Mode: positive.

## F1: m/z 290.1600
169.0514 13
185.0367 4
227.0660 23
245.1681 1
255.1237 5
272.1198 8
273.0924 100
Ion formula C13H24NO6+; adduct and structure open. A better scan would help confirm this. Much of the strong signal is not assigned to this ion. Observed at 0.1 min.

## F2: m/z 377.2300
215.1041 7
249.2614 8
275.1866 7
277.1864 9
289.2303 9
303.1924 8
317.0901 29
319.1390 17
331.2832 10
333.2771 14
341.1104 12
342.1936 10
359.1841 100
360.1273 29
Tentative composition C20H34NaO5+. A better scan would help confirm this. Observed at 0.2 min.

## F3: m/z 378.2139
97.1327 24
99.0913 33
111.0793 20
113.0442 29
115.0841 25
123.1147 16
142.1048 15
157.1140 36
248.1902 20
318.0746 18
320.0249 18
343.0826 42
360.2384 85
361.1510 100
Tentative composition C17H32NO8+. A better scan would help confirm this. Much of the strong signal is not assigned to this ion. Observed at 1.0 min.

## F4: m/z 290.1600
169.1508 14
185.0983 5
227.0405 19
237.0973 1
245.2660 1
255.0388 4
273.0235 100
Ion formula C13H24NO6+; adduct and structure open. A better scan would help confirm this. Much of the strong signal is not assigned to this ion. Observed at 1.5 min.

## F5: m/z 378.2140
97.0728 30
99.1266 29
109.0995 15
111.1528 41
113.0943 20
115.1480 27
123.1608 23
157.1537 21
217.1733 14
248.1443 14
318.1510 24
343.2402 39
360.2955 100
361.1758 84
Tentative composition C17H32NO8+. A better scan would help confirm this. Observed at 1.8 min.

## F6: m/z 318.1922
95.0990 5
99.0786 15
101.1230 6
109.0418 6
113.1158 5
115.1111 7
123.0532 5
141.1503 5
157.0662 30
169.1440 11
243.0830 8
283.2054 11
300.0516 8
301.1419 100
Ion formula C15H28NO6+; adduct and structure open. A better scan would help confirm this. Much of the strong signal is not assigned to this ion. Observed at 2.0 min.

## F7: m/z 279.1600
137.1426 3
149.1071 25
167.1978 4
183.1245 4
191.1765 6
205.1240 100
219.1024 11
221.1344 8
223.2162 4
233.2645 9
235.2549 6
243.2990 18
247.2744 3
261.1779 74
Ion formula C16H23O4+; adduct and structure open. A better scan would help confirm this. Observed at 2.0 min.

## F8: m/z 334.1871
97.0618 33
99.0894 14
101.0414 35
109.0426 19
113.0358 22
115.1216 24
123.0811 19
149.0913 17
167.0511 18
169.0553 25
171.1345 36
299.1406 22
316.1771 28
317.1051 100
Neutral losses: H2O to 316.1771. By mass alone: 149.0913 C5H13N2O3+, 115.1216 C6H15N2+. No confident formula. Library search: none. Observed at 2.1 min.

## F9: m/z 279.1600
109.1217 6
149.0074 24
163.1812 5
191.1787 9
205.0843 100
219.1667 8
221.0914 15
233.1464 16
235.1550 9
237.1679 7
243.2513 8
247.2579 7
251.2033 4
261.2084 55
Tentative composition C16H23O4+. Observed at 2.6 min.

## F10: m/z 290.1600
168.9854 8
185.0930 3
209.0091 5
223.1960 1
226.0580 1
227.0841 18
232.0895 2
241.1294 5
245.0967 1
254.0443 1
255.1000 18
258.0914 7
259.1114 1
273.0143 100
Ion formula C13H24NO6+; adduct and structure open. A better scan would help confirm this. Much of the strong signal is not assigned to this ion. Observed at 2.7 min.

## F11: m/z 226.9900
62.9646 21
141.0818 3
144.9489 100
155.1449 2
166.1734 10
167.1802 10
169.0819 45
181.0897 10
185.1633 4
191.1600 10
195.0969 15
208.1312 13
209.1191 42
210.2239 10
Reads as inorganic or metal-containing ion. A better scan would help confirm this. (p = 0.78). Observed at 2.7 min.

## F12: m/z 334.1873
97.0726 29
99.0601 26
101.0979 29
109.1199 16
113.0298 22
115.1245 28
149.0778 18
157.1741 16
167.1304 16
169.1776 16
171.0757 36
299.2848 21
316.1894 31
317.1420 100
By mass alone: 115.1245 C6H15N2+. No confident formula. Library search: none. Observed at 3.0 min.

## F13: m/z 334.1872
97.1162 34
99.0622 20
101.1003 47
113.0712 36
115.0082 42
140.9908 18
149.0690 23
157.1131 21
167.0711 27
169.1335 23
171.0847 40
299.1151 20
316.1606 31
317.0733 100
Tentative composition C15H28NO7+. A better scan would help confirm this. Much of the strong signal is not assigned to this ion. Observed at 3.6 min.

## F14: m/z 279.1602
109.0650 8 C7H9O+
109.1017 8 C8H13+
123.0811 11 C8H11O+
137.0972 14 C9H13O+
149.0240 84 C8H5O3+
219.1020 8 C13H15O3+ (C3H8O lost)
221.1167 10 C13H17O3+ (C3H6O lost)
233.1172 10 C14H17O3+ (C2H6O lost)
233.1557 8 C15H21O2+ (CH2O2 lost)
243.1382 9 C16H19O2+ (2 H2O lost)
261.1113 9
261.1505 13 C16H21O3+ (H2O lost)
261.1865 11
279.1591 100 C16H23O4+ precursor
C16H23O4+; most likely C16H22O4 as [M+H]+. No structure assigned. (p = 1.00). Observed at 3.8 min.
Candidates for C16H22O4 [M+H]+, with the chance of each: 0.16 Dibutyl phthalate, CCCCOC(=O)c1ccccc1C(=O)OCCCC; 0.06 Octyl hydrogen phthalate, CCCCCCCCOC(=O)c1ccccc1C(=O)O; 0.04 Diisobutyl phthalate, CC(C)COC(=O)c1ccccc1C(=O)OCC(C)C; 0.04 MEHP, CCCCC(CC)COC(=O)c1ccccc1C(=O)O; 0.70 not listed

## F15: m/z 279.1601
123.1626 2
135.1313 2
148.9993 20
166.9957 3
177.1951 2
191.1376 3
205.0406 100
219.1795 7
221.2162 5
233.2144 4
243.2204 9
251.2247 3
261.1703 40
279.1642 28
Ion formula C16H23O4+; adduct and structure open. A better scan would help confirm this. Much of the strong signal is not assigned to this ion. Observed at 4.2 min.

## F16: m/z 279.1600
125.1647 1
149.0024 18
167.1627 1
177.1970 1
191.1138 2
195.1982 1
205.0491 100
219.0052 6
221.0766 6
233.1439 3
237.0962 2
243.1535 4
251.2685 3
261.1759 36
Ion formula C16H23O4+; adduct and structure open. A better scan would help confirm this. Much of the strong signal is not assigned to this ion. Observed at 4.6 min.

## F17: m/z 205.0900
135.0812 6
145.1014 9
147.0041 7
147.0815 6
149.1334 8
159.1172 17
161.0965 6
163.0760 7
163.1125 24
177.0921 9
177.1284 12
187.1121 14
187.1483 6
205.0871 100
No confident formula. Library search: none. Observed at 4.7 min.

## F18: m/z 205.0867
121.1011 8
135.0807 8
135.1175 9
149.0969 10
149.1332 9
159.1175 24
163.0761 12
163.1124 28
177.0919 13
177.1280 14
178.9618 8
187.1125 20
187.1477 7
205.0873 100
Tentative composition C12H13O3+. A better scan would help confirm this. Observed at 4.9 min.

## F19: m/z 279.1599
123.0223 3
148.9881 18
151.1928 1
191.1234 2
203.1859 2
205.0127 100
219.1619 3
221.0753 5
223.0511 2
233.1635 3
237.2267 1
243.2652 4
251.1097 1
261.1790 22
Ion formula C16H23O4+; adduct and structure open. A better scan would help confirm this. Much of the strong signal is not assigned to this ion. Observed at 5.2 min.

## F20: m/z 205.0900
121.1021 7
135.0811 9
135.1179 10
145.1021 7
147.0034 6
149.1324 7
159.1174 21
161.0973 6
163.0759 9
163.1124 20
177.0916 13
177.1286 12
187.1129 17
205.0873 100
No confident formula. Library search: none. Observed at 5.3 min.

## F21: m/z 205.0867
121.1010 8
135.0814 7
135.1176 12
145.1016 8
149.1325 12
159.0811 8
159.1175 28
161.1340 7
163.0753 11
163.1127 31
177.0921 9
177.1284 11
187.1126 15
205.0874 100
Tentative composition C12H13O3+. A better scan would help confirm this. Observed at 5.5 min.

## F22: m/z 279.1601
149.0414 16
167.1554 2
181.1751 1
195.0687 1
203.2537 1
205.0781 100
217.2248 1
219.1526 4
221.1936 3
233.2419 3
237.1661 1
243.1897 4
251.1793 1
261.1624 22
Tentative composition C16H23O4+. A better scan would help confirm this. Much of the strong signal is not assigned to this ion. Observed at 5.6 min.

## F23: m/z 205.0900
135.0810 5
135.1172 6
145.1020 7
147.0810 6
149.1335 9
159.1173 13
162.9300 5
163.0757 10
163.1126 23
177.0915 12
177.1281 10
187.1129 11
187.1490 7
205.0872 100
No confident formula. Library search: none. Observed at 5.7 min.

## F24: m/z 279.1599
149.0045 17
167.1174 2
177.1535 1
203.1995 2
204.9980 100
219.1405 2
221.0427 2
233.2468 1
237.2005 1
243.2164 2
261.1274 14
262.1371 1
Ion formula C16H23O4+; adduct and structure open. A better scan would help confirm this. Much of the strong signal is not assigned to this ion. Observed at 6.4 min.

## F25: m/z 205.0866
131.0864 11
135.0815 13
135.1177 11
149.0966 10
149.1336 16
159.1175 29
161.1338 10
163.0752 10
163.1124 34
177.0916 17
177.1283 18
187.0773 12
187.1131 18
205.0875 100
Tentative composition C12H13O3+. A better scan would help confirm this. Observed at 6.6 min.

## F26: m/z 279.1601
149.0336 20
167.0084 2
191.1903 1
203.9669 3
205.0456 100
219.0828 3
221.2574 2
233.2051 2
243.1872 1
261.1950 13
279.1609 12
Ion formula C16H23O4+; adduct and structure open. A better scan would help confirm this. Much of the strong signal is not assigned to this ion. Observed at 7.0 min.

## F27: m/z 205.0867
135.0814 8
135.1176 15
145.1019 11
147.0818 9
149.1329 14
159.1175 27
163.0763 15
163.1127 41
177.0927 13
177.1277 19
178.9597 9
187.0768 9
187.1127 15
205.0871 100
Tentative composition C12H13O3+. A better scan would help confirm this. Observed at 7.2 min.

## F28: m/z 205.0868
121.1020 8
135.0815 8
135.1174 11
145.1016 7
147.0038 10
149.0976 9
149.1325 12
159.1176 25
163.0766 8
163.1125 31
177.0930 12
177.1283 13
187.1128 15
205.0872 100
Tentative composition C12H13O3+. A better scan would help confirm this. Observed at 7.6 min.

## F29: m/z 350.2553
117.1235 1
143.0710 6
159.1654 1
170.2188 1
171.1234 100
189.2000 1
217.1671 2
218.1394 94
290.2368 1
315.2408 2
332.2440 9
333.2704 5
No confident formula. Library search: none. Observed at 7.7 min.

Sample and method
Mass spectrometer: LTQ Velos ETD
Method: lipidomics LC-MS/MS positive mode
Run type: blank
Project: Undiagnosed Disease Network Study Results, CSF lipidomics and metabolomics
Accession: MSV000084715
